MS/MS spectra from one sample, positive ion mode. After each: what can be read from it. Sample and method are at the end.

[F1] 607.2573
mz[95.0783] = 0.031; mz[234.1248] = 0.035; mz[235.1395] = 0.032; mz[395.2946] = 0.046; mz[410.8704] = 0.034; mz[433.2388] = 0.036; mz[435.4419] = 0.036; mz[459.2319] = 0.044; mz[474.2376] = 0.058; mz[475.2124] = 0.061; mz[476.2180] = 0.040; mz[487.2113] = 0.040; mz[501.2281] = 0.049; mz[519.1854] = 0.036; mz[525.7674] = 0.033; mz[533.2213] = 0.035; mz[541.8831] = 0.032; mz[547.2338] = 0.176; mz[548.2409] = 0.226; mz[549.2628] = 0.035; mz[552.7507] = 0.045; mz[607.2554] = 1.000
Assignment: Mass differences fit C2H4O2 to 547.2338, C5H8O4 to 475.2124. No formula scored well. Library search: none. Observed at 566 s.

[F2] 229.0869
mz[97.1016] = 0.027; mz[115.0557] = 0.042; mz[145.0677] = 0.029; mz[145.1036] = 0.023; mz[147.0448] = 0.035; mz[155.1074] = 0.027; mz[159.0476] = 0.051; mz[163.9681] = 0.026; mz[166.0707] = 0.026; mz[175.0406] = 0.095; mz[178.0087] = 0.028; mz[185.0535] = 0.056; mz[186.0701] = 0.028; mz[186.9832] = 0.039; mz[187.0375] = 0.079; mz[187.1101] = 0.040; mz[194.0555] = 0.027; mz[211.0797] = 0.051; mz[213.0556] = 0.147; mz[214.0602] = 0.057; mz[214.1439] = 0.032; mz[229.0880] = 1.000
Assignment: Ion formula probably C14H13O3+. Observed at 570 s.

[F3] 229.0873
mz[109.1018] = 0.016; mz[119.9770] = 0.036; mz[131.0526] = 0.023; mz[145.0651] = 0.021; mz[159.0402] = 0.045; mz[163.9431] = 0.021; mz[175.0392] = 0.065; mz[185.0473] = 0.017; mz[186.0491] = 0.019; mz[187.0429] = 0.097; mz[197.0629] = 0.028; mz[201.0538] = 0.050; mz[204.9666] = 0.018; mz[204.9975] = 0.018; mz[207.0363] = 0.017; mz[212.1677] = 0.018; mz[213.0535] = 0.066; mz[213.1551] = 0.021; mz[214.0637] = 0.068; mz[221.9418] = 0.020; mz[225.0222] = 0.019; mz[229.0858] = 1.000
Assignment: Composition C14H13O3+; not identified further. This scan alone may not settle the call. Observed at 572 s.

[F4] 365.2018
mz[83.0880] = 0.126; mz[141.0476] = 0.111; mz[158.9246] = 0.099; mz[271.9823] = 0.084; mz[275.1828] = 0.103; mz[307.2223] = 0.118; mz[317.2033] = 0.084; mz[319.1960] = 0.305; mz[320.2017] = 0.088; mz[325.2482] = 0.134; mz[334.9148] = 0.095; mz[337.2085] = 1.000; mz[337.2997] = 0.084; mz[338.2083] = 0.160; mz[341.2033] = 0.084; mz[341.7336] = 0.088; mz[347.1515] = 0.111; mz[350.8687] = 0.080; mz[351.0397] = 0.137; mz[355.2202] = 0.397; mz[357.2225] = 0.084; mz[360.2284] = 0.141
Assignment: Mass differences fit CO to 337.2085, CH2O2 to 319.1960. No formula scored well. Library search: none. Observed at 574 s.

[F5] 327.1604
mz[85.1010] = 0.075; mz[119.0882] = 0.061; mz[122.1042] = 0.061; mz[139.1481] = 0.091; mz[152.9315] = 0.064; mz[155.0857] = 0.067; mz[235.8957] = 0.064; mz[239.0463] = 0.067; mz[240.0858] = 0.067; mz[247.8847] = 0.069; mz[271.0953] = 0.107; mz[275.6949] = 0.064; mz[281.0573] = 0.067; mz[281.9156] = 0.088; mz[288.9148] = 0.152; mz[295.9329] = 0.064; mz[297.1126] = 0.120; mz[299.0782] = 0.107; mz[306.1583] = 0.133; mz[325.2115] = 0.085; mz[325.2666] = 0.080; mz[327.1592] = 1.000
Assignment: Ion formula probably C20H23O4+. This scan alone may not settle the call. Observed at 576 s.

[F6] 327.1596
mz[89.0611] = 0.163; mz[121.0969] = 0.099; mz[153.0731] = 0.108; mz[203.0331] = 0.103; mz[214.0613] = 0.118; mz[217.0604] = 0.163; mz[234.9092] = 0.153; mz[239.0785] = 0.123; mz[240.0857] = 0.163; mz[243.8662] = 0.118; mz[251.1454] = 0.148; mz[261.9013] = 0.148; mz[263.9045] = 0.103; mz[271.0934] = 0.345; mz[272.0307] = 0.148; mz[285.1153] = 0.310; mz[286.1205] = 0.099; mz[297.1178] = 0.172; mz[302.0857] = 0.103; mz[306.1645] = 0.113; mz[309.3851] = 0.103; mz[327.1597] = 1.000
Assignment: Ion formula probably C20H23O4+. Much of the strong signal is not assigned to this ion. Observed at 577 s.

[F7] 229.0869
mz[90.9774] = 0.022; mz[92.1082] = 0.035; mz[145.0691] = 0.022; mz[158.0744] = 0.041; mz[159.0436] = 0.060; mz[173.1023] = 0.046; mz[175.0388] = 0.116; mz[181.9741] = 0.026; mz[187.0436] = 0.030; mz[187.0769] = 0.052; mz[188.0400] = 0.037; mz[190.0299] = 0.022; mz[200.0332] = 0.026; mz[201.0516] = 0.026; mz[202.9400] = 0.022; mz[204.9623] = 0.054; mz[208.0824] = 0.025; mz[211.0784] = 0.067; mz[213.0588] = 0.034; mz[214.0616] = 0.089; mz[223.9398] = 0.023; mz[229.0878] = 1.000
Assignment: Ion formula probably C14H13O3+. Observed at 587 s.

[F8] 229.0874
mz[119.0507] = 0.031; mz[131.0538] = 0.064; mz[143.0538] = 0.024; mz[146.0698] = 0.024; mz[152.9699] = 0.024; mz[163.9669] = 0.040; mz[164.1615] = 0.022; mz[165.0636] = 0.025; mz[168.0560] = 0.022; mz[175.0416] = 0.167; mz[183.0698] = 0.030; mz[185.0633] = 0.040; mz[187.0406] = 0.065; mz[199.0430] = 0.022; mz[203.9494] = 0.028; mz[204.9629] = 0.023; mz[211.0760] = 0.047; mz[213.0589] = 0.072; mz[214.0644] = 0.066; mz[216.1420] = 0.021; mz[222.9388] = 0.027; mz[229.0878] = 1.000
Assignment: Composition C14H13O3+; not identified further. This scan alone may not settle the call. Observed at 590 s.

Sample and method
Source: Citrus sinensis
MS platform: maXis 4G
Preparation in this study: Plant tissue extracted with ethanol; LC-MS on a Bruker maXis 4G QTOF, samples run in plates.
Health: Survivor
Hlb disease rating: 1
Strain: Hamlin
Genotype: rootstock: Swingle
Material: Budwood
Project: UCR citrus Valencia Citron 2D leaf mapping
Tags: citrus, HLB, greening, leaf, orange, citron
